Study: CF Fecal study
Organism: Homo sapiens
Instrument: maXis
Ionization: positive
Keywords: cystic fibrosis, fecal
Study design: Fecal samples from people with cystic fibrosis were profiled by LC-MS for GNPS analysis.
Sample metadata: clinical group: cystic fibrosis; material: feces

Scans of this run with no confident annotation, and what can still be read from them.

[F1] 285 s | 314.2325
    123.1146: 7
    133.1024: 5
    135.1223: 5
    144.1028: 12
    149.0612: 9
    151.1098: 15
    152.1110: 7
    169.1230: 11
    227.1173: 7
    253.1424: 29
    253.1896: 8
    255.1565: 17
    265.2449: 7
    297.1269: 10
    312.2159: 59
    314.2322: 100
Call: The ion is C17H32NO4+. This scan alone may not settle the call.

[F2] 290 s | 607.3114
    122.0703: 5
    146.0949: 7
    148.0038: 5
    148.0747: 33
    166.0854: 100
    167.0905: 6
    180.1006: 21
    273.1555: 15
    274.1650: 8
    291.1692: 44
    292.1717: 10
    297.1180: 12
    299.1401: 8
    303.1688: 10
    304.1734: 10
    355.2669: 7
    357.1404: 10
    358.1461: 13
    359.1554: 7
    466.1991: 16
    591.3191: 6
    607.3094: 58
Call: Tentative composition C33H43N4O7+. Likely class: Tetrapyrroles and derivatives. (p = 0.88).
Peak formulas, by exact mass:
  607.3094 C33H43N4O7+ (precursor)
  359.1554 C14H23N4O7+
  358.1461 C14H22N4O7+•
  357.1404 C14H21N4O7+
  303.1688 C17H23N2O3+
  299.1401 C17H19N2O3+
  297.1180 C12H17N4O5+
  291.1692 C16H23N2O3+
  274.1650 C13H24NO5+
  273.1555 C11H21N4O4+
  180.1006 C10H14NO2+
  166.0854 C9H12NO2+
  148.0747 C9H10NO+
  122.0703 C6H8N3+

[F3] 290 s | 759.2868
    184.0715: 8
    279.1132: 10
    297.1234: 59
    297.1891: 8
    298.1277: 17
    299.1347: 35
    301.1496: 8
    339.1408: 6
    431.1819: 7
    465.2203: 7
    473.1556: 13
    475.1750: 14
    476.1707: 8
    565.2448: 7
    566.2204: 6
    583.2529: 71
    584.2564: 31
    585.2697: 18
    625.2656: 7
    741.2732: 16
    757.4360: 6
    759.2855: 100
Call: C39H43N4O12+; most likely C39H42N4O12 as [M+H]+. No structure assigned. Likely class: Tetrapyrroles and derivatives. (p = 0.76).
Peak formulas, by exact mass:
  759.2855 C39H43N4O12+ (precursor)
  741.2732 C39H41N4O11+ (loss of H2O)
  566.2204 C27H36NO12+
  476.1707 C27H26NO7+
  297.1891 C13H29O7+
  297.1234 C17H17N2O3+
  279.1132 C17H15N2O2+
  184.0715 C7H10N3O3+

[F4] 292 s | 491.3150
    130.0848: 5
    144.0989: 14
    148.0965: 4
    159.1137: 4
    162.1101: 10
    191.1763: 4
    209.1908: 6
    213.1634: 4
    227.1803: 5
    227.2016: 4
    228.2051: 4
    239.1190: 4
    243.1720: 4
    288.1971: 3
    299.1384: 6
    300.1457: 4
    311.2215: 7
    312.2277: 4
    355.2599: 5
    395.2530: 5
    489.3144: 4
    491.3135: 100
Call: Low-mass fragments fit 148.0965 C6H14NO3+.

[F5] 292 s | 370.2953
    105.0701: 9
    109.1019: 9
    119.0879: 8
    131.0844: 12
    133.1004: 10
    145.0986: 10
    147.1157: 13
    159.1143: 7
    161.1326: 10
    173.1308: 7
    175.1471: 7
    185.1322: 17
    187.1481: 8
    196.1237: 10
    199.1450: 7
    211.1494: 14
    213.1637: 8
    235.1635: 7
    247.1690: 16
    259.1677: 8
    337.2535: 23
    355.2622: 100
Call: Low-mass fragments fit 161.1326 C12H17+, 147.1157 C11H15+, 133.1004 C10H13+, 109.1019 C8H13+, 105.0701 C8H9+.

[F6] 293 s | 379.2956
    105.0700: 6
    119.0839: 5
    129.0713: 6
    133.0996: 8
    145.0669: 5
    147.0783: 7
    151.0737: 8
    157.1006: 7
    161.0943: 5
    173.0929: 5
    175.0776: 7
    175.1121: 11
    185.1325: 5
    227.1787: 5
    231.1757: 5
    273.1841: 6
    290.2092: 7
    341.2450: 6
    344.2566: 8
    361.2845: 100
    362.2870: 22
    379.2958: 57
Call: Tentative composition C22H39N2O3+. This scan alone may not settle the call. (p = 0.88).
Ranked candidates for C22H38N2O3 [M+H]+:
  CC12CC(O)C3C(CCC4CC(O)CCC43C)C1CCC2C(=O)NCCN: 13%
  something else: 87%
Peak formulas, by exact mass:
  379.2958 C22H39N2O3+ (precursor)
  361.2845 C22H37N2O2+ (loss of H2O)
  344.2566 C22H34NO2+ (loss of H2O + NH3)
  290.2092 C18H28NO2+ (loss of C4H11NO)
  185.1325 C14H17+
  175.1121 C12H15O+
  157.1006 C12H13+
  105.0700 C8H9+

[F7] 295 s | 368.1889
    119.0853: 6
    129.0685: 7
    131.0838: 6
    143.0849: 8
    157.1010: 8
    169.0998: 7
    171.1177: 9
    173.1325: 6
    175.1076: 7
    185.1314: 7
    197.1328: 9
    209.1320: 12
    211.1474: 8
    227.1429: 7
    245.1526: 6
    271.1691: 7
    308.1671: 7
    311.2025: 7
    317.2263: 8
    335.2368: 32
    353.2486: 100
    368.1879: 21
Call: The ion is C19H30NO4S+. This scan alone may not settle the call. Much of the strong signal is not assigned to this ion.

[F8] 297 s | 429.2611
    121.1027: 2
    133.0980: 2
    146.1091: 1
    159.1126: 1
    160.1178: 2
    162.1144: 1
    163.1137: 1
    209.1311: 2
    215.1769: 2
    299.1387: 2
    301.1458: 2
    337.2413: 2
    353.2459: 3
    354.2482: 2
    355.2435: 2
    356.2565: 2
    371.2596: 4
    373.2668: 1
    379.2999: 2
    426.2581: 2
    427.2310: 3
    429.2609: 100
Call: Tentative composition C24H38NaO5+.

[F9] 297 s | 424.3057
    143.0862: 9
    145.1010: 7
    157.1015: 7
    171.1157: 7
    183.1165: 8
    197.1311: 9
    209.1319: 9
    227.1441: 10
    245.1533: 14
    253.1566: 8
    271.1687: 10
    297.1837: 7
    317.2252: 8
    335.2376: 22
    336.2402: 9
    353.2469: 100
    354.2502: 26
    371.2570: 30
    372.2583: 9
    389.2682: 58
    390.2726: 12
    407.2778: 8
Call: Tentatively 7-Ketodeoxycholic acid, CC(CCC(=O)O)C1CCC2C3C(=O)CC4CC(O)CCC4(C)C3CC(O)C12C (C24H38O5, [M+NH4]+). Likely class: Steroids and steroid derivatives. (p = 0.65).
Ranked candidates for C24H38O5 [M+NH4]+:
  7-Ketodeoxycholic acid, CC(CCC(=O)O)C1CCC2C3C(=O)CC4CC(O)CCC4(C)C3CC(O)C12C: 65%
  something else: 35%
Peak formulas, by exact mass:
  407.2778 C24H39O5+ (loss of NH3)
  389.2682 C24H37O4+ (loss of H2O + NH3)
  371.2570 C24H35O3+ (loss of 2 H2O + NH3)
  353.2469 C24H33O2+ (loss of H9NO3)
  335.2376 C24H31O+ (loss of H11NO4)
  209.1319 C16H17+
  197.1311 C15H17+
  183.1165 C14H15+
  171.1157 C13H15+
  157.1015 C12H13+
  145.1010 C11H13+
  143.0862 C11H11+

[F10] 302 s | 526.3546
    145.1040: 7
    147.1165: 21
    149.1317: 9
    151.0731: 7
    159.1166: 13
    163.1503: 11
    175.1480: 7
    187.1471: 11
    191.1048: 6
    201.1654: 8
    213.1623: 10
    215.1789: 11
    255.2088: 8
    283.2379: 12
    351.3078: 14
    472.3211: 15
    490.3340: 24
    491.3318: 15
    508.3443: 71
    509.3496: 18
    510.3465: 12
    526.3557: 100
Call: C29H52NO5S+; most likely C29H51NO5S as [M+H]+. No structure assigned. Likely class: Steroids and steroid derivatives. (p = 0.84).
Peak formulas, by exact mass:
  526.3557 C29H52NO5S+ (precursor)
  508.3443 C29H50NO4S+ (loss of H2O)
  490.3340 C29H48NO3S+ (loss of 2 H2O)
  351.3078 C23H43S+
  255.2088 C19H27+
  215.1789 C16H23+
  213.1623 C16H21+
  201.1654 C12H25S+
  187.1471 C14H19+
  175.1480 C13H19+
  159.1166 C12H15+
  149.1317 C11H17+
  147.1165 C11H15+
  145.1040 C8H17S+

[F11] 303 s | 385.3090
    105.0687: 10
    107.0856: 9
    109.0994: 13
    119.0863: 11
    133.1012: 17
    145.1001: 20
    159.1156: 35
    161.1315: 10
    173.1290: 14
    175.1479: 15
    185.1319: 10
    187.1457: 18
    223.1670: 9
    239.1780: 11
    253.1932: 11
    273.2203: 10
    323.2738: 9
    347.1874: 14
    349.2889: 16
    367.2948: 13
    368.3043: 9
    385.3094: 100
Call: Tentative composition C26H41O2+. (p = 0.87).
Peak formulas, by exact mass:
  385.3094 C26H41O2+ (precursor)
  368.3043 C26H40O+•
  349.2889 C26H37+ (loss of 2 H2O)
  323.2738 C24H35+ (loss of C2H6O2)
  273.2203 C19H29O+
  253.1932 C19H25+
  239.1780 C18H23+
  185.1319 C14H17+
  175.1479 C13H19+
  161.1315 C12H17+
  159.1156 C12H15+
  145.1001 C11H13+
  133.1012 C10H13+
  107.0856 C8H11+
  105.0687 C8H9+

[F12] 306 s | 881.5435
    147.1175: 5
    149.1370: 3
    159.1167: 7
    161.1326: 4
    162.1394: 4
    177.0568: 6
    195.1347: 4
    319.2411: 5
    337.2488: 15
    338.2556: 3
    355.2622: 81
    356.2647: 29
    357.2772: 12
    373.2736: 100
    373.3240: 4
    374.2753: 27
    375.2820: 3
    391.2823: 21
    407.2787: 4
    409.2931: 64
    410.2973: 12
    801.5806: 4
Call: Tentative composition C49H78NaO12+. This ion alone may not settle the call. (p = 0.52).
Peak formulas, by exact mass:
  373.2736 C24H37O3+
  337.2488 C22H34NaO+
  319.2411 C24H31+
  195.1347 C10H20NaO2+
  161.1326 C12H17+
  159.1167 C12H15+
  147.1175 C11H15+

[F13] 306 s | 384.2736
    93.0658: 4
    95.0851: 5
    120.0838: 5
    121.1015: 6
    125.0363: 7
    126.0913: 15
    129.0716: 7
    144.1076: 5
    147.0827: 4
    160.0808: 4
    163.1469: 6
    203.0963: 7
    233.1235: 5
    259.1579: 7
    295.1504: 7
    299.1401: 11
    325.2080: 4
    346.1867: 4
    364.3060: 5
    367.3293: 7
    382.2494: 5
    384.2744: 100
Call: Tentative composition C21H38NO5+. This scan alone may not settle the call.

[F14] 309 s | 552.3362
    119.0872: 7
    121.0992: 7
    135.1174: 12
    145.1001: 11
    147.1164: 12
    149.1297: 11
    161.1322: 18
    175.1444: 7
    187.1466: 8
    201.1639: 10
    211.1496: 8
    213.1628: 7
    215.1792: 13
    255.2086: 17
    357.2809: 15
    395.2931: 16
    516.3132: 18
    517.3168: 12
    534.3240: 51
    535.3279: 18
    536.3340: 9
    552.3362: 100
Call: Tentative composition C30H50NO6S+. (p = 0.52).
Peak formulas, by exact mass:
  534.3240 C30H48NO5S+ (loss of H2O)
  516.3132 C30H46NO4S+ (loss of 2 H2O)
  395.2931 C27H39O2+
  357.2809 C21H41O2S+
  255.2086 C19H27+
  215.1792 C16H23+
  213.1628 C16H21+
  201.1639 C15H21+
  187.1466 C14H19+
  161.1322 C12H17+
  147.1164 C11H15+
  145.1001 C11H13+
  135.1174 C10H15+

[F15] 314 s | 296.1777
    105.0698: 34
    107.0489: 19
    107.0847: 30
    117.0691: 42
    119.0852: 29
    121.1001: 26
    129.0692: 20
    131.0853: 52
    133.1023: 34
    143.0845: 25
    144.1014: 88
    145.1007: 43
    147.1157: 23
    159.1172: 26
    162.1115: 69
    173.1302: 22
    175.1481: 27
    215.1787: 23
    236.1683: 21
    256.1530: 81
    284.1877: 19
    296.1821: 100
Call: Low-mass fragments fit 159.1172 C12H15+, 145.1007 C11H13+, 131.0853 C10H11+, 119.0852 C9H11+, 117.0691 C9H9+, 107.0847 C8H11+, 105.0698 C8H9+.
